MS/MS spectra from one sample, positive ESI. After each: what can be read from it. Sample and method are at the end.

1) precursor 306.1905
below 15%: 69.0702 [C5H9+]	71.0859 [C5H11+]	113.0597 [C6H9O2+]	131.0702 [C6H11O3+] | 15-50%: 189.1275 [C13H17O+]	253.1434 [C14H21O4+ loss of 2 H2O + NH3]	171.1169 [C13H15+]	167.1068 [C10H15O2+]	199.1118	99.0805 [C6H11O+]	207.1380 [C13H19O2+ loss of CH9NO4]	122.0271	151.0755 [C9H11O2+]	143.0704 [C7H11O3+]	120.0115	133.0649 [C9H9O+] | above 50% of base peak: 217.1226 [C14H17O2+ loss of H11NO4]	235.1330 [C14H19O3+ loss of H9NO3]
Assignment: Best ion formula, uncertain: C14H28NO6+. This ion alone may not settle the call. Retention time: 144 s.

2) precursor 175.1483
below 15%: 83.0858 [C6H11+ loss of C7H8]	147.1170 [C11H15+ loss of C2H4]	122.0307	140.0413	69.0703 [C5H9+]	107.0857 [C8H11+ loss of C5H8]	91.0543 [C7H7+ loss of C6H12]	93.0700 [C7H9+ loss of C6H10]	126.0439 | 15-50%: 81.0701 [C6H9+ loss of C7H10]	105.0700 [C8H9+ loss of C5H10]	131.0361	95.0856 [C7H11+ loss of C6H8]	134.0601 | above 50% of base peak: 130.0653	133.1013 [C10H13+ loss of C3H6]	175.1483 [C13H19+ (precursor)]	119.0856 [C9H11+ loss of C4H8]
Assignment: Composition C13H19+; not identified further. Retention time: 144 s.

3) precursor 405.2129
below 15%: 107.0856 [C8H11+]	81.0701 [C6H9+]	105.0700 [C8H9+]	93.0700 [C7H9+]	123.0805 [C8H11O+]	151.1483 [C11H19+] | 15-50%: 135.1169 [C10H15+]	109.1012 [C8H13+]	95.0856 [C7H11+]	123.1169 [C9H15+]	141.0183 [C6H5O4+]	133.1012 [C10H13+]	137.0962 [C9H13O+]	149.1327 [C11H17+] | above 50% of base peak: 211.1694 [C13H23O2+]	175.1483 [C13H19+]	193.1588 [C13H21O+]	119.0856 [C9H11+]
Assignment: Ion C19H33O9+, likely [M+H]+ of C19H32O9; structure open. This ion alone may not settle the call. Retention time: 145 s.

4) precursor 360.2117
below 15%: 183.1138 [C9H15N2O2+]	132.1021 [C6H14NO2+]	155.1180 [C8H15N2O+]	130.0500 [C5H8NO3+]	85.0286 [C4H5O2+]	149.0962 [C10H13O+]	184.0966 [C9H14NO3+]	273.1235	202.1268	119.0856	107.0856	95.0857	137.0961	253.0894	121.1012 | 15-50%: 229.1186 [C10H17N2O4+] | above 50% of base peak: 201.1235 [C9H17N2O3+]	86.0966 [C5H12N+]
Assignment: Tentatively Asp-Ile-Ile, CCC(C)C(NC(=O)C(NC(=O)C(N)CC(=O)O)C(C)CC)C(=O)O or a related isomer (C16H29N3O6, [M+H]+). Retention time: 146 s.

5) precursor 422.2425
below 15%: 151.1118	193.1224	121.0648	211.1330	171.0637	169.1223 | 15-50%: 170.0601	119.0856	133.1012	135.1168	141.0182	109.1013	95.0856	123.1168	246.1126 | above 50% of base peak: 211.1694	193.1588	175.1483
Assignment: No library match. No confident formula. Fragments with one fitting formula: 135.1168 C10H15+, 133.1012 C10H13+, 123.1168 C9H15+, 119.0856 C9H11+, 109.1013 C8H13+, 95.0856 C7H11+. Retention time: 146 s.

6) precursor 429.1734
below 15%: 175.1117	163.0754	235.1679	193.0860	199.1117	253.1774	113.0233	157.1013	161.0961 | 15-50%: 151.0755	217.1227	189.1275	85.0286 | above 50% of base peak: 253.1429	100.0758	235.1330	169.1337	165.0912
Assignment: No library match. No confident formula. Losses from the precursor: C6H8O6 to 253.1429. Fragments with one fitting formula: 157.1013 C12H13+, 113.0233 C5H5O3+, 100.0758 C5H10NO+, 85.0286 C4H5O2+. Retention time: 147 s.

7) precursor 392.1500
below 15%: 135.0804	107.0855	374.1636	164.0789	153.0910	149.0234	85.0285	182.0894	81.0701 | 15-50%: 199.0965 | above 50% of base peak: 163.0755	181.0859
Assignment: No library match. Candidate ion formulas, none certain: C23H22NO5+ 0.63. Assuming C23H22NO5+: fragments: 199.0965 C10H15O4+, 181.0859 C10H13O3+, 163.0755 C10H11O2+, 153.0910 C9H13O2+, 135.0804 C9H11O+, 107.0855 C8H11+. Retention time: 147 s.

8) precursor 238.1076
below 15%: 238.1066 [C12H16NO4+ (precursor)]	179.1065 [C11H15O2+ loss of CHNO2]	81.0701 [C6H9+]	121.0649 [C8H9O+]	166.0868 [C9H12NO2+ loss of C3H4O2]	137.0598 [C8H9O2+]	155.1067 [C9H15O2+ loss of C3HNO2]	67.0546 [C5H7+]	93.0700 [C7H9+]	135.0806 [C9H11O+]	137.0961 [C9H13O+] | 15-50%: 192.1019 [C11H14NO2+ loss of CH2O2]	150.0914 [C9H12NO+ loss of C3H4O3]	109.1013 [C8H13+]	220.0971 [C12H14NO3+ loss of H2O]	95.0856 [C7H11+]	179.0704 [C10H11O3+ loss of C2H5NO] | above 50% of base peak: 120.0809 [C8H10N+]
Assignment: Ion C12H16NO4+, likely [M+H]+ of C12H15NO4; structure open. Likely class: Carboxylic acids and derivatives. Retention time: 147 s.
Chance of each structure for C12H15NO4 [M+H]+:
N-lactoyl-phenylalanine, CC(O)C(=O)NC(Cc1ccccc1)C(=O)O: 0.21
other: 0.79

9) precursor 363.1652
below 15%: 109.1013 [C8H13+]	81.0701 [C6H9+]	238.1073	107.0857 [C8H11+]	169.0862 [C9H13O3+]	187.1330 [C10H19O3+]	67.0547 [C5H7+]	93.0700 [C7H9+]	85.0286 [C4H5O2+]	71.0495	170.1266	69.0702	105.0699 | 15-50%: 133.1013 [C10H13+]	151.1119 [C10H15O+]	123.1169 [C9H15+] | above 50% of base peak: 169.1225 [C10H17O2+]	141.1274 [C9H17O+]
Assignment: Ion C16H27O9+, likely [M+H]+ of C16H26O9; structure open. Retention time: 147 s.

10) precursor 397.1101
below 15%: 181.0974	282.1447	85.0286 [C4H5O2+]	141.1275 [C9H17O+]	100.0759	125.0961 [C8H13O+]	133.1013 [C10H13+]	141.0183	109.1012	221.1274	237.1243	187.1331	203.1093	397.1086 [C16H22NaO10+ (precursor)] | 15-50%: 169.1221 [C10H17O2+]	179.0703 [C10H11O3+] | above 50% of base peak: 221.0788 [C10H14NaO4+]	222.0766
Assignment: Ion C16H22NaO10+, likely [M+Na]+ of C16H22O10; structure open. A better scan would help confirm this. Retention time: 148 s.

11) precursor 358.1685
below 15%: 169.0683 [C9H13OS+]	155.0526 [C8H11OS+]	163.0755 [C10H11O2+]	93.0700 [C7H9+]	144.1020 [C7H14NO2+]	299.0942 [C14H19O5S+ loss of C3H9N]	151.0577 [C9H11S+]	119.0856 [C9H11+]	179.0526 [C10H11OS+]	103.0390 [C4H7O3+]	107.0855 [C8H11+]	181.0860 [C10H13O3+] | 15-50%: 85.0286 [C4H5O2+]	197.0632 [C10H13O2S+]	117.0699 [C9H9+]	60.0813 [C3H10N+]	135.0805 [C9H11O+] | above 50% of base peak: 358.1688 [C17H28NO5S+ (precursor)]
Assignment: Best ion formula, uncertain: C17H28NO5S+. This ion alone may not settle the call. Retention time: 148 s.

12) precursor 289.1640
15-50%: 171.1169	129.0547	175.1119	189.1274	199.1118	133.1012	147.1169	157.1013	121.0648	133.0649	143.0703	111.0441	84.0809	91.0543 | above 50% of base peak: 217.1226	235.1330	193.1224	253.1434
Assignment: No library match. No confident formula. Losses from the precursor: 2 H2O to 253.1434, 3 H2O to 235.1330. Fragments with one fitting formula: 171.1169 C13H15+, 157.1013 C12H13+, 147.1169 C11H15+, 133.1012 C10H13+, 121.0648 C8H9O+, 91.0543 C7H7+, 84.0809 C5H10N+. Commonly read as 91.0543 (benzyl or tropylium), 84.0809 (lysine or pipecolate immonium), though other structures fit. Retention time: 150 s.

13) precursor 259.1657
below 15%: 130.1227 [C7H16NO+]	83.0606 [C4H7N2+]	101.0710 [C4H9N2O+]	86.0966 [C5H12N+]	85.0286 [C4H5O2+]	172.0792	214.1438 [C11H20NO3+ loss of CH3NO]	113.0962	212.1646	194.1540	242.1387	97.0649	259.1664 [C12H23N2O4+ (precursor)] | 15-50%: 147.0765 [C5H11N2O3+]	129.0659 [C5H9N2O2+]	95.0856 [C7H11+]	84.0446 [C4H6NO+] | above 50% of base peak: 130.0500 [C5H8NO3+]
Assignment: Tentatively 4-methylhexanoylglutamine, CCC(C)CCC(=O)NC(CCC(N)=O)C(=O)O or a related isomer (C12H22N2O4, [M+H]+). Likely class: Carboxylic acids and derivatives. Retention time: 150 s.
Chance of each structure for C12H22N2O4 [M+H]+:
Gln-C7:0, CCCCCCC(=O)NC(CCC(N)=O)C(=O)O: 0.30
4-methylhexanoylglutamine, CCC(C)CCC(=O)NC(CCC(N)=O)C(=O)O: 0.14
CC(C)CCCC(=O)NC(CCC(N)=O)C(=O)O (in silico): 0.04
other: 0.52

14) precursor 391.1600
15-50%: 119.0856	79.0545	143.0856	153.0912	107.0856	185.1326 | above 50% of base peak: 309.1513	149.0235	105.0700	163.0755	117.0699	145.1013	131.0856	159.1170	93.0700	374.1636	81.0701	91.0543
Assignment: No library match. No confident formula. Fragments with one fitting formula: 159.1170 C12H15+, 145.1013 C11H13+, 143.0856 C11H11+, 131.0856 C10H11+, 119.0856 C9H11+, 117.0699 C9H9+, 107.0856 C8H11+, 105.0700 C8H9+, 93.0700 C7H9+, 91.0543 C7H7+, 81.0701 C6H9+, 79.0545 C6H7+. Commonly read as 91.0543 (benzyl or tropylium), though other structures fit. Retention time: 151 s.

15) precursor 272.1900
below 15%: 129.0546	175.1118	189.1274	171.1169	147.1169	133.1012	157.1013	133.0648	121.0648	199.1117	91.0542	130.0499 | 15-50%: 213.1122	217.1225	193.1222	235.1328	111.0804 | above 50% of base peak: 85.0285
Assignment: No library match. No confident formula. Retention time: 151 s.

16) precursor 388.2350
below 15%: 176.1516	107.0856 [C8H11+]	191.1067 [C12H15O2+]	181.1223 [C11H17O2+]	131.0855 [C10H11+] | 15-50%: 175.1483 [C13H19+]	85.0285 [C4H5O2+]	121.1012 [C9H13+]	133.1012 [C10H13+]	167.1068 [C10H15O2+]	119.0856 [C9H11+]	199.1329 [C11H19O3+]	60.0813 [C3H10N+]	149.0962 [C10H13O+]	293.1379 [C16H21O5+ loss of C3H13NO2]	135.1168 [C10H15+] | above 50% of base peak: 388.2332 [C19H34NO7+ (precursor)]	177.0911 [C11H13O2+]
Assignment: A weak lead: CAR 12:2;O3, C19H33NO7, [M+H]+. Retention time: 152 s.

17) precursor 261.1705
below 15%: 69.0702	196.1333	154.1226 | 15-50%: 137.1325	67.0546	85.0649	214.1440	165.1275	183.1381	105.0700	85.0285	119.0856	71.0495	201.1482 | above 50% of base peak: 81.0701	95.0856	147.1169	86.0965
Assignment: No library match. No confident formula. Fragments with one fitting formula: 137.1325 C10H17+, 95.0856 C7H11+, 86.0965 C5H12N+, 85.0649 C5H9O+, 85.0285 C4H5O2+, 81.0701 C6H9+, 71.0495 C4H7O+, 69.0702 C5H9+, 67.0546 C5H7+. Commonly read as 86.0965 (leucine or isoleucine immonium), though other structures fit. Retention time: 152 s.

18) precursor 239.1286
below 15%: 175.1116 [C12H15O+ loss of CH2O2 + H2O]	179.0704 [C10H11O3+ loss of C3H8O]	203.1064 [C13H15O2+ loss of 2 H2O]	123.0441 [C7H7O2+]	193.1223 [C12H17O2+ loss of CH2O2]	193.0857 [C11H13O3+ loss of C2H6O]	85.0285 [C4H5O2+]	133.1012 [C10H13+]	95.0856 [C7H11+]	161.0961 [C11H13O+ loss of C2H6O3]	109.1012 [C8H13+]	84.0809	147.1169 [C11H15+ loss of C2H4O4] | 15-50%: 197.1285	97.0649 [C6H9O+]	221.1165 [C13H17O3+ loss of H2O] | above 50% of base peak: 134.0965	69.0702 [C5H9+]
Assignment: Ion C13H19O4+, likely [M+H]+ of C13H18O4; structure open. Retention time: 153 s.

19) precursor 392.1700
below 15%: 79.0545 [C6H7+]	91.0543 [C7H7+]	145.1013 [C11H13+]	392.1710 [C20H26NO7+ (precursor)]	131.0856 [C10H11+]	119.0855 [C9H11+]	95.0855 [C7H11+] | 15-50%: 111.0264	239.1102	149.0235 [C8H5O3+]	309.1514	105.0699 [C8H9+]	81.0701 [C6H9+]	270.1698	93.0700 [C7H9+]	117.0699 [C9H9+]	163.0755 [C10H11O2+] | above 50% of base peak: 374.1635
Assignment: Best ion formula, uncertain: C20H26NO7+. A better scan would help confirm this. Retention time: 153 s.

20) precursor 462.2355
below 15%: 227.1279 [C12H19O4+]	205.1224 [C13H17O2+]	251.1277 [C14H19O4+]	97.1013 [C7H13+]	287.1247	60.0812	398.2544	125.0962	261.0603	71.0130	69.0339	97.0284	113.0234	444.2228	243.0496 | 15-50%: 462.2339 [C21H36NO10+ (precursor)]	286.2010 [C15H28NO4+] | above 50% of base peak: 85.0286 [C4H5O2+]
Assignment: Ion C21H36NO10+, likely [M+H]+ of C21H35NO10; structure open. Retention time: 154 s.

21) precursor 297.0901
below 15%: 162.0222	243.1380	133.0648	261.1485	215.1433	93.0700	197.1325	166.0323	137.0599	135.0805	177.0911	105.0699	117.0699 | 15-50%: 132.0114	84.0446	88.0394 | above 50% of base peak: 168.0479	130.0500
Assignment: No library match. Candidate ion formulas, none certain: C13H17N2O4S+ 0.45. Losses from the precursor: C5H7NO3 to 168.0479. Fragments with one fitting formula: 130.0500 C5H8NO3+, 93.0700 C7H9+, 88.0394 C3H6NO2+, 84.0446 C4H6NO+. Commonly read as 84.0446 (glutamate or glutamine fragment), though other structures fit. Retention time: 154 s.

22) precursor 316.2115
below 15%: 257.1383 [C13H21O5+ loss of C3H9N]	155.1068 [C9H15O2+]	144.1020 [C7H14NO2+]	145.0496 [C6H9O4+]	173.1174 [C9H17O3+]	69.0702	114.0995	67.0546	85.0649	86.0966	93.0700	133.0649	298.1549 | 15-50%: 85.0286 [C4H5O2+]	60.0813 [C3H10N+] | above 50% of base peak: 316.2117 [C16H30NO5+ (precursor)]	113.0961 [C7H13O+]	95.0856 [C7H11+]
Assignment: Ion C16H30NO5+, likely [M+H]+ of C16H29NO5; structure open. Retention time: 154 s.

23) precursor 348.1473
15-50%: 149.0962 [C10H13O+]	153.1275 [C10H17O+]	81.0701 [C6H9+]	209.1174 [C12H17O3+]	121.1013 [C9H13+]	164.0378 [C5H10NO3S+]	163.1118 [C11H15O+]	135.1169 [C10H15+]	95.0856 [C7H11+]	93.0699 [C7H9+]	145.1012 [C11H13+]	88.0395 [C3H6NO2+] | above 50% of base peak: 130.0500 [C5H8NO3+]	85.0286 [C4H5O2+]	162.0221 [C5H8NO3S+]	107.0856 [C8H11+]	191.1068 [C12H15O2+]	122.0270 [C3H8NO2S+]
Assignment: Ion C15H26NO6S+, likely [M+H]+ of C15H25NO6S; structure open. A better scan would help confirm this. Retention time: 154 s.

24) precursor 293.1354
below 15%: 123.1169 [C9H15+]	187.1330 [C10H19O3+]	211.1329 [C12H19O3+ loss of C2H3NaO2]	81.0701 [C6H9+]	275.0888	133.1012 [C10H13+]	169.1223 [C10H17O2+]	275.1298	151.1118 [C10H15O+]	215.1274 [C11H19O4+ loss of C3H3NaO]	67.0546 [C5H7+]	212.1364	188.1363	141.1277 [C9H17O+]	69.0339 [C4H5O+]	124.1202	253.0154 | above 50% of base peak: 293.1356 [C14H22NaO5+ (precursor)]
Assignment: Ion C14H22NaO5+, likely [M+Na]+ of C14H22O5; structure open. Retention time: 155 s.

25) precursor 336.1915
below 15%: 85.0285 [C4H5O2+]	261.1596 [C15H21N2O2+ loss of C2H5NO2]	121.0842	125.0234	234.1683	87.0998 | 15-50%: 233.1650 [C14H21N2O+]	223.1080 [C11H15N2O3+] | above 50% of base peak: 120.0809 [C8H10N+]	86.0966 [C5H12N+]
Assignment: Tentatively Leu-Phe-Gly, CC(C)CC(N)C(=O)NC(Cc1ccccc1)C(=O)NCC(=O)O or a related isomer (C17H25N3O4, [M+H]+). Retention time: 155 s.
Chance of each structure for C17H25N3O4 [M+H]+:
Leu-Phe-Gly, CC(C)CC(N)C(=O)NC(Cc1ccccc1)C(=O)NCC(=O)O: 0.38
Ile-Phe-Gly, CCC(C)C(N)C(=O)NC(Cc1ccccc1)C(=O)NCC(=O)O: 0.07
other: 0.55

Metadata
Species: Homo sapiens
Instrument: Q Exactive
Study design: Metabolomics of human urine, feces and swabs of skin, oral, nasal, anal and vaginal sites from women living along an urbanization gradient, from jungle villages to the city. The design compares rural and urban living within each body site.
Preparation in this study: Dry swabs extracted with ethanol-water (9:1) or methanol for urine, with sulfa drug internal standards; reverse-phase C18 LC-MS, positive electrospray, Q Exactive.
Clinical group: healthy
Extract: methanol
Material: urine
Method: C18 positive ESI, Q Exactive
Dataset: Amerindians UrbanizationGradient
